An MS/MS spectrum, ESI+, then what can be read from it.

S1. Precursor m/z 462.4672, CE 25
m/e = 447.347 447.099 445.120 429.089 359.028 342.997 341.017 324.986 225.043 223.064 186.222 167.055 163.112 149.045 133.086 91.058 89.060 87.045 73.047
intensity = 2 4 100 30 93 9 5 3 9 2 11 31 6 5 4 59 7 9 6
By mass alone: 89.060 C4H9O2+, 87.045 C4H7O2+.

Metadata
Organism: Mus musculus
Instrument: Thermo Q Exactive Plus Orbitrap
Sample metadata: dose: 100 mg/kg body weight weekly; time: 12 weeks; treatment: 50 nm polystyrene nanoplastic; material: liver; condition: 50 nm; chromatography: None (Direct infusion)
Title: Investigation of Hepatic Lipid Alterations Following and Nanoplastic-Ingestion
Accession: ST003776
